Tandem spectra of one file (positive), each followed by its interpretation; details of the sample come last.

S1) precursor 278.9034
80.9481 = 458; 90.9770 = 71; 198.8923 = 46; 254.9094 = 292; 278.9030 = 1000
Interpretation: Likely inorganic or metal-containing ion. Estimated probability 0.65. Elutes at 0.3 min.

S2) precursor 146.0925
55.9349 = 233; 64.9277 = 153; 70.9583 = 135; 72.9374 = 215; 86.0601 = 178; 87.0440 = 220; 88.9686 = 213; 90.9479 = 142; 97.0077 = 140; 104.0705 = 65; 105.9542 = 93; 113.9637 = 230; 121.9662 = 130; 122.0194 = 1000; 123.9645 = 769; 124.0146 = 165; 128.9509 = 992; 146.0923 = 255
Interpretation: Likely formula C5H11N3O2 ([M+H]+, ion C5H12N3O2+). Some main peaks are unassigned, so the spectrum may be mixed. Elutes at 0.3 min.

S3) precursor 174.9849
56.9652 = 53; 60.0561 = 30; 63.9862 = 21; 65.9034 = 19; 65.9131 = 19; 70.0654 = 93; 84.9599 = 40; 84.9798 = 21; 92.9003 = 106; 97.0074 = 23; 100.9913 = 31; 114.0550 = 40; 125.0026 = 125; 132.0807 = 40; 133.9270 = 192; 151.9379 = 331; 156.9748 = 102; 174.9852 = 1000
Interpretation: Losses from the precursor: H2O to 156.9748. No confident formula. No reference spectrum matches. Elutes at 0.3 min.

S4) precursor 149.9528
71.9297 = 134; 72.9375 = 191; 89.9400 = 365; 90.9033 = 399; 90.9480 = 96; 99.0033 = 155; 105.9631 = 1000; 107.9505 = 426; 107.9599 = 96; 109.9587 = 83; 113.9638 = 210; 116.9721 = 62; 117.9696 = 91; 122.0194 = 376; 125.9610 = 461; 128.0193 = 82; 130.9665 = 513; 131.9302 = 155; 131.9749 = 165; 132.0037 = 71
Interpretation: Likely inorganic or metal-containing ion. Estimated probability 0.80. Elutes at 0.2 min.

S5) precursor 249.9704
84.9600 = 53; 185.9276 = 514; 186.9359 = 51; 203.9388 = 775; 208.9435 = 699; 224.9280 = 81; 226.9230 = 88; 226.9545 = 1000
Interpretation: Likely inorganic or metal-containing ion. Estimated probability 0.80. Elutes at 0.3 min.

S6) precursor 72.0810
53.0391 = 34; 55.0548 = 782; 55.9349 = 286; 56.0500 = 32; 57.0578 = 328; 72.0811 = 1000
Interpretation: Likely formula C4H9N ([M+H]+, ion C4H10N+). A better scan would help confirm this. Estimated probability 0.79. Elutes at 1.4 min.
Annotated peaks: 55.0548 = C4H7+ (loss of NH3); 56.0500 = C3H6N+ (loss of CH4); 72.0811 = C4H10N+ (precursor)
Chance of each structure for C4H9N [M+H]+: Pyrrolidine, C1CCNC1 0.28; 3-Buten-1-amine, C=CCCN 0.03; methanidyl(prop-2-enyl)azanium, C=CC[NH2+][CH2-] 0.03; not listed 0.66

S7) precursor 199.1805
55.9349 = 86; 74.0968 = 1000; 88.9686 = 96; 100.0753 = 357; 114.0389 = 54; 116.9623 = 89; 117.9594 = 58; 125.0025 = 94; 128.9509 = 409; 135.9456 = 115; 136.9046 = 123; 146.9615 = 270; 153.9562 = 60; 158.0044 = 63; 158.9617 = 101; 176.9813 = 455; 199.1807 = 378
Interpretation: Likely formula C11H22N2O ([M+H]+, ion C11H23N2O+). Elutes at 0.7 min.

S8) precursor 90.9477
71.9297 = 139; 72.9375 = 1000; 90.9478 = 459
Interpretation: Likely inorganic or metal-containing ion. Estimated probability 0.65. Elutes at 0.1 min.

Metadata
Acquired on: Q Exactive
Sample metadata: run type: standard; material: Sigma chemical standard mixture; method: C18 reversed-phase UHPLC, Q Exactive, LC-MS/MS
Data set: ONR - Primary - Standards
Repository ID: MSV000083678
